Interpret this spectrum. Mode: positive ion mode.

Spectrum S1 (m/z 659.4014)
133.086/100; 89.060/88 = C4H9O2+; 221.140/42; 177.112/41; 124.079/40; 87.044/30 = C4H7O2+; 254.143/27; 166.088/25; 102.067/24; 144.074/24; 80.054/23; 169.127/19; 168.110/18; 355.230/18 = C16H35O8+; 199.126/16; 107.069/12 = C4H11O3+; 90.062/12; 198.987/12; 143.114/12; 405.170/12; 365.138/11; 269.042/11 = C15H9O5+
Call: Best ion formula, uncertain: C34H59O12+. (p = 0.61). Retention time: 4.5 min.

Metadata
Source: Homo sapiens
MS platform: maXis
Preparation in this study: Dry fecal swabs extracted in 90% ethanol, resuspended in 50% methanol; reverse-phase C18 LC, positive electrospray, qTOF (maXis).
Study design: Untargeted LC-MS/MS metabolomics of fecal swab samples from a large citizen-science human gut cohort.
Run details: material: feces; extract: 90% ethanol, resuspended in 50% methanol; clinical group: unhealthy (not otherwise specified)
Dataset: AmericanGut3K dataset
Tags: Fecal
